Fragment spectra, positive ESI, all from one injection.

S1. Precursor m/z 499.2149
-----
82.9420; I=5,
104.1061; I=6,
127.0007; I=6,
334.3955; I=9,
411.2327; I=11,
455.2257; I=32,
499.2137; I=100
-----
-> Likely formula C22H36O11 ([M+Na]+, ion C22H36NaO11+). A better scan would help confirm this. Estimated probability 0.86. RT 6.0 min.

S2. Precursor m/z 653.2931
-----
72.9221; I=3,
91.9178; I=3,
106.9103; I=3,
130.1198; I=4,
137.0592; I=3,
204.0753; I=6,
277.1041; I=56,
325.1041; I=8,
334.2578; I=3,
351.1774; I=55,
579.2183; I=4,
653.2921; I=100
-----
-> Tentative composition C34H46NaO11+. Estimated probability 0.52. RT 6.2 min.

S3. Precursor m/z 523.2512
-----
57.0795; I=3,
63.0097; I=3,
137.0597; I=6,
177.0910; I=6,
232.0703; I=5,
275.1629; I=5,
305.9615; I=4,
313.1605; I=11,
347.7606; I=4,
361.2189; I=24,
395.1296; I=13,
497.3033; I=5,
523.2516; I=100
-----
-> Tentative composition C27H39O10+. A better scan would help confirm this. RT 6.1 min.

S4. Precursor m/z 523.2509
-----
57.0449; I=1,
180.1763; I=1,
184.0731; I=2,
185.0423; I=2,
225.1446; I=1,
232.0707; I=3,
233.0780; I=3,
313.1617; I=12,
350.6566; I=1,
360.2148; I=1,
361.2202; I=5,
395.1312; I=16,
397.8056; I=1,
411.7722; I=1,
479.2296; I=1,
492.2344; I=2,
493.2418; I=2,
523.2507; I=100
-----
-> Ranked ion formulas (unconfirmed): C25H40NaO10+ 0.40. Neutral losses: CH2O to 493.2418. RT 6.1 min.

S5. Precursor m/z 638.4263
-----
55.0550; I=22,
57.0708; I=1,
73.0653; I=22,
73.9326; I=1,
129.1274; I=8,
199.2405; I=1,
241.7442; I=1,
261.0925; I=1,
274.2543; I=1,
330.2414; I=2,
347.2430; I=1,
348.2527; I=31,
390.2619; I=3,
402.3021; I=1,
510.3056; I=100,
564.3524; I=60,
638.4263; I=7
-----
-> Ranked ion formulas (unconfirmed): C35H60NO9+ 0.76. Low-mass fragments fit 73.0653 C4H9O+, 55.0550 C4H7+. RT 5.9 min.

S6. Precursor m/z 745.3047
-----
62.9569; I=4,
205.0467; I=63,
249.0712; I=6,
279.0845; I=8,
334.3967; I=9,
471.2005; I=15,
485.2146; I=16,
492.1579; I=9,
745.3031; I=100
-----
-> Tentative composition C36H50NaO15+. A better scan would help confirm this. Estimated probability 0.71. RT 6.1 min.

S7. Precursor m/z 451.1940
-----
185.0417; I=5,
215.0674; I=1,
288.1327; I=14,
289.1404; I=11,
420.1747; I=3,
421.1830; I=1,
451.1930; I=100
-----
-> Tentatively CCCCOCC=Cc1cc(OC)c(OC2OC(CO)C(O)C(O)C2O)c(OC)c1 or a related isomer (C21H32O9, [M+Na]+). Likely class: Organooxygen compounds. Estimated probability 0.65. RT 6.1 min.
Ranked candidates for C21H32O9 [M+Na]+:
- 0.65 CCCCOCC=Cc1cc(OC)c(OC2OC(CO)C(O)C(O)C2O)c(OC)c1
- 0.35 something else

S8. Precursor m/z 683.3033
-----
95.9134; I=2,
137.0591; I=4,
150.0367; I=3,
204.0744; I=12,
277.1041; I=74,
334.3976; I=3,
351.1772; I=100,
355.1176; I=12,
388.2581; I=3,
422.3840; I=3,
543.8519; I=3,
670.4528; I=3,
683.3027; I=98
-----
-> Ranked ion formulas (unconfirmed): C32H47N2O14+ 0.08. RT 6.1 min.

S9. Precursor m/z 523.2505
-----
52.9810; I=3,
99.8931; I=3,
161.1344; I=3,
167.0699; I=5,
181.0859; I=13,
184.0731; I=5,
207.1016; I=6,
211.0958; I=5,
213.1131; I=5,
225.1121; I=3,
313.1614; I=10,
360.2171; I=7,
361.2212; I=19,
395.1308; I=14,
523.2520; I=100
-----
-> Tentative composition C25H40NaO10+. Another ion of the same compound would help confirm this. Estimated probability 0.70. RT 6.2 min.

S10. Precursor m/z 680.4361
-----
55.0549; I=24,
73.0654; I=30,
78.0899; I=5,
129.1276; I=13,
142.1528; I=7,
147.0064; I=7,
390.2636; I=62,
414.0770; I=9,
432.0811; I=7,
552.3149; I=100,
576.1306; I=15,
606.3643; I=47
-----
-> Ranked ion formulas (unconfirmed): C37H62NO10+ 0.61. Low-mass fragments fit 129.1276 C8H17O+, 73.0654 C4H9O+, 55.0549 C4H7+. RT 6.2 min.

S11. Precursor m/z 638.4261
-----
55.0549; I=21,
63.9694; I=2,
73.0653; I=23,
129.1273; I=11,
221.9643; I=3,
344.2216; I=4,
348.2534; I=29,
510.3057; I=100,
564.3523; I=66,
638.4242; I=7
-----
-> Ranked ion formulas (unconfirmed): C35H60NO9+ 0.83. Low-mass fragments fit 73.0653 C4H9O+, 55.0549 C4H7+. RT 5.9 min.

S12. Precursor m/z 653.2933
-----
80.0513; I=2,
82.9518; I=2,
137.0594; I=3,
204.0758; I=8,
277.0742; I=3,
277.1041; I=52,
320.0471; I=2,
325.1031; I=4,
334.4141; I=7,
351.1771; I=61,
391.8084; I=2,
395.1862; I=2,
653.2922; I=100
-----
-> Tentative composition C34H46NaO11+. Estimated probability 0.52. RT 6.2 min.

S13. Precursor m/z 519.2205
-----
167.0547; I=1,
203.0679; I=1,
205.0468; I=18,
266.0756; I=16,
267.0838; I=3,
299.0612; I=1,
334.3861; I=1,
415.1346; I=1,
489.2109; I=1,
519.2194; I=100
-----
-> Tentative composition C25H36NaO10+. A better scan would help confirm this. Estimated probability 0.83. RT 5.9 min.

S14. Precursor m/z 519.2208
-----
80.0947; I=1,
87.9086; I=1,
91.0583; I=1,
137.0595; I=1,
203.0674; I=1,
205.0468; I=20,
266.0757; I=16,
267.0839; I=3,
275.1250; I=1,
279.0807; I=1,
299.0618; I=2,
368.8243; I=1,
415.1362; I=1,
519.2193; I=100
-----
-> Tentative composition C25H36NaO10+. Another ion of the same compound would help confirm this. Estimated probability 0.71. RT 5.9 min.

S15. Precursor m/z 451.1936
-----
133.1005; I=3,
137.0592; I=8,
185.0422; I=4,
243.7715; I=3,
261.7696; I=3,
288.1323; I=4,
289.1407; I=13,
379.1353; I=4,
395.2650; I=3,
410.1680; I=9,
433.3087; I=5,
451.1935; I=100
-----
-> Tentative composition C21H32NaO9+. Estimated probability 0.86. RT 6.2 min.

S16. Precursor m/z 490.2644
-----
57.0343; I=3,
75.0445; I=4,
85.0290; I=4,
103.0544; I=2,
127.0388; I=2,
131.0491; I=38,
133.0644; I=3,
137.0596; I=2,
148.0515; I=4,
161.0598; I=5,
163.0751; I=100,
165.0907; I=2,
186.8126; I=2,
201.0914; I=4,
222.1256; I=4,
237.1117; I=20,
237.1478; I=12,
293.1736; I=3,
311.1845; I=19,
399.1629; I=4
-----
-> Tentative composition C23H40NO10+. Estimated probability 0.68. RT 6.0 min.

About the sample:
Organism or sample type: Tilia americana
Acquired on: Orbitrap Fusion
Study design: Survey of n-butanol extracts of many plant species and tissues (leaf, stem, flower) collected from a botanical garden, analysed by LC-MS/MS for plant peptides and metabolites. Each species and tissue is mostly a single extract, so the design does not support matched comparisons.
Setting: botanical garden, adult live plants
Material: flower
Study: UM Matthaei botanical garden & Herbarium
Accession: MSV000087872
